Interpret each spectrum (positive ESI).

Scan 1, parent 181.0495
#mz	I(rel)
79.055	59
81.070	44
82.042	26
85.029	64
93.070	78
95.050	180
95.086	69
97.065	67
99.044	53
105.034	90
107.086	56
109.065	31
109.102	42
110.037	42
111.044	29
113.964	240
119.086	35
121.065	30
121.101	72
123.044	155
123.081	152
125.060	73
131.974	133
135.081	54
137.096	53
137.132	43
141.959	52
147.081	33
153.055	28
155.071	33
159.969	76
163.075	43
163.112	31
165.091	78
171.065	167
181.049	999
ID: Ion formula C9H9O4+; adduct and structure open. Elutes at 3.2 min.

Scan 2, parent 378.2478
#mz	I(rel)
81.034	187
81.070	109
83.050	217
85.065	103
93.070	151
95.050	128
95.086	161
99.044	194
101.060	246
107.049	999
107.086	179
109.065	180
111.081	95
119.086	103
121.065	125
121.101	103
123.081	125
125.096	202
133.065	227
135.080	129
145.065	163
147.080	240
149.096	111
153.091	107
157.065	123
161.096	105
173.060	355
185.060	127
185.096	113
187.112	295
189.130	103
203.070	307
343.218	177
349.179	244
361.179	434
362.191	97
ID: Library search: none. No confident formula. By mass alone: 121.065 C8H9O+, 119.086 C9H11+, 111.081 C7H11O+, 109.065 C7H9O+, 107.086 C8H11+, 107.049 C7H7O+, 101.060 C5H9O2+, 99.044 C5H7O2+, 95.086 C7H11+, 95.050 C6H7O+, 93.070 C7H9+, 85.065 C5H9O+, 83.050 C5H7O+, 81.070 C6H9+, 81.034 C5H5O+. Elutes at 3.3 min.

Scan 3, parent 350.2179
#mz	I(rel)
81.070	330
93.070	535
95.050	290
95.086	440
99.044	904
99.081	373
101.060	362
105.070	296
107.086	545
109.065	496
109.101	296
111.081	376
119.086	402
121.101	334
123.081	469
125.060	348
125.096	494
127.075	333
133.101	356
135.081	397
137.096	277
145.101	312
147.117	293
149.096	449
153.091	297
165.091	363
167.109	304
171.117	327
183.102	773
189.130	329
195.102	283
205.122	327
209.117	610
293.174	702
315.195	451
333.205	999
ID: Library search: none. No confident formula. By mass alone: 147.117 C11H15+, 145.101 C11H13+, 137.096 C9H13O+, 127.075 C7H11O2+, 125.060 C7H9O2+, 119.086 C9H11+, 111.081 C7H11O+, 109.101 C8H13+, 109.065 C7H9O+, 107.086 C8H11+, 105.070 C8H9+, 101.060 C5H9O2+, 99.081 C6H11O+, 99.044 C5H7O2+, 95.086 C7H11+, 95.050 C6H7O+, 93.070 C7H9+, 81.070 C6H9+. Elutes at 3.6 min.

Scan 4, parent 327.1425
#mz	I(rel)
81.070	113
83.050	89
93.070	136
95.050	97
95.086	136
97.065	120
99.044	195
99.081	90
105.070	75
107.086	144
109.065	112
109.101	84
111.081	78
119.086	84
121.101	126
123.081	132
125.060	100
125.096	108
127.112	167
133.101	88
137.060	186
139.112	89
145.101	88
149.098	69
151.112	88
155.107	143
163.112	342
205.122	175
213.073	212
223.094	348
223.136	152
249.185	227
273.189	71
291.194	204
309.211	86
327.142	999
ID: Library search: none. No confident formula. Mass differences fit C6H8O6 to 151.112. By mass alone: 155.107 C9H15O2+, 145.101 C11H13+, 139.112 C9H15O+, 127.112 C8H15O+, 125.060 C7H9O2+, 119.086 C9H11+, 111.081 C7H11O+, 109.101 C8H13+, 109.065 C7H9O+, 107.086 C8H11+, 105.070 C8H9+, 99.081 C6H11O+, 99.044 C5H7O2+, 97.065 C6H9O+, 95.086 C7H11+, 95.050 C6H7O+, 93.070 C7H9+, 83.050 C5H7O+, 81.070 C6H9+. Elutes at 3.6 min.

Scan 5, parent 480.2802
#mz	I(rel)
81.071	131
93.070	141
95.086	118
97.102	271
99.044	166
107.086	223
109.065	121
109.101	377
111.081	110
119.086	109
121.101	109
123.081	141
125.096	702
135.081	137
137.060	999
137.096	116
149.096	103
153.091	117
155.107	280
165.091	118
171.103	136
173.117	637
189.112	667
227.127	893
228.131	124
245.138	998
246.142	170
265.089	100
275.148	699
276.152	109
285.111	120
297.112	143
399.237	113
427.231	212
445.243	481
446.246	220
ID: Tentative composition C22H42NO10+. Elutes at 3.8 min.
Assigned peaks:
  m/z 445.243 C22H37O9+ (loss of H2O + NH3)
  m/z 427.231 C22H35O8+ (loss of 2 H2O + NH3)
  m/z 399.237 C21H35O7+ (loss of CH7NO3)
  m/z 275.148 C13H23O6+
  m/z 245.138 C12H21O5+
  m/z 227.127 C12H19O4+
  m/z 189.112 C9H17O4+
  m/z 173.117 C9H17O3+
  m/z 165.091 C10H13O2+
  m/z 155.107 C9H15O2+
  m/z 137.096 C9H13O+
  m/z 137.060 C8H9O2+
  m/z 119.086 C9H11+
  m/z 111.081 C7H11O+
  m/z 109.101 C8H13+
  m/z 109.065 C7H9O+
  m/z 107.086 C8H11+
  m/z 99.044 C5H7O2+
  m/z 97.102 C7H13+
  m/z 95.086 C7H11+
  m/z 93.070 C7H9+
  m/z 81.071 C6H9+

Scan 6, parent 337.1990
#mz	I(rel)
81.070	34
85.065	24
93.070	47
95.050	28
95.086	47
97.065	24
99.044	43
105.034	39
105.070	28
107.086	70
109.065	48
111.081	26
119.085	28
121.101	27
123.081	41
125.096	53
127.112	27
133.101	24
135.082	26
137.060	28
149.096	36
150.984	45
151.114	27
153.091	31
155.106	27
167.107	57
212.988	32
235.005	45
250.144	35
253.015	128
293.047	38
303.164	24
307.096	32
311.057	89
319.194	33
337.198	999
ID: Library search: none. No confident formula. By mass alone: 127.112 C8H15O+, 119.085 C9H11+, 111.081 C7H11O+, 109.065 C7H9O+, 107.086 C8H11+, 105.070 C8H9+, 99.044 C5H7O2+, 97.065 C6H9O+, 95.086 C7H11+, 95.050 C6H7O+, 93.070 C7H9+, 85.065 C5H9O+, 81.070 C6H9+. Elutes at 3.8 min.

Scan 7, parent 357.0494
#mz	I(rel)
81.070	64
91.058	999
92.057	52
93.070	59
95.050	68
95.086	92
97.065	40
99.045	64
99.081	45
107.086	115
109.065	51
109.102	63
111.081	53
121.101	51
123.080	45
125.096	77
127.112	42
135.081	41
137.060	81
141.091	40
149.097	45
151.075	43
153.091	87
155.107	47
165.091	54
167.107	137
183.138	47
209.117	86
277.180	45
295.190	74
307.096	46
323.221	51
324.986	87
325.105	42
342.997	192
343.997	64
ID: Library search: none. Candidate ion formulas, none certain: C12H13N4O7S+ 0.23. By mass alone: 111.081 C7H11O+, 109.102 C8H13+, 109.065 C7H9O+, 107.086 C8H11+, 99.045 C5H7O2+, 95.086 C7H11+, 95.050 C6H7O+, 93.070 C7H9+, 81.070 C6H9+. Elutes at 4.1 min.

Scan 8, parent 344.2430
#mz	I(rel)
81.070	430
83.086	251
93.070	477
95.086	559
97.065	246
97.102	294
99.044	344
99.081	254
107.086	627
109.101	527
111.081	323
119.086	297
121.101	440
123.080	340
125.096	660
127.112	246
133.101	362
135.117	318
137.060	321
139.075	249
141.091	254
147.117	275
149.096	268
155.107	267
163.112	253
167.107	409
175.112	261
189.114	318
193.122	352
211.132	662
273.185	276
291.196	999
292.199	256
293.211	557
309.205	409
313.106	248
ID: Tentative composition C18H34NO5+. Elutes at 4.2 min.
Assigned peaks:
  m/z 309.205 C18H29O4+ (loss of H2O + NH3)
  m/z 291.196 C18H27O3+ (loss of 2 H2O + NH3)
  m/z 273.185 C18H25O2+ (loss of H9NO3)
  m/z 211.132 C12H19O3+
  m/z 189.114 C12H15NO+•
  m/z 175.112 C12H15O+
  m/z 167.107 C10H15O2+
  m/z 163.112 C11H15O+
  m/z 155.107 C9H15O2+
  m/z 147.117 C11H15+
  m/z 141.091 C8H13O2+
  m/z 139.075 C8H11O2+
  m/z 137.060 C8H9O2+
  m/z 135.117 C10H15+
  m/z 127.112 C8H15O+
  m/z 119.086 C9H11+
  m/z 111.081 C7H11O+
  m/z 109.101 C8H13+
  m/z 107.086 C8H11+
  m/z 99.081 C6H11O+
  m/z 99.044 C5H7O2+
  m/z 97.102 C7H13+
  m/z 97.065 C6H9O+
  m/z 95.086 C7H11+
  m/z 93.070 C7H9+
  m/z 83.086 C6H11+
  m/z 81.070 C6H9+

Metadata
Source given for the study: drinking fountain
Mass spectrometer: Q Exactive
Preparation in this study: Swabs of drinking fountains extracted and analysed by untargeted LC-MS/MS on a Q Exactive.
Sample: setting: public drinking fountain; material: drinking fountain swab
Dataset: Wide MS Course Human Habitat Group 5
Keywords: Metabolomics, Meta-metabolimcs
Accession: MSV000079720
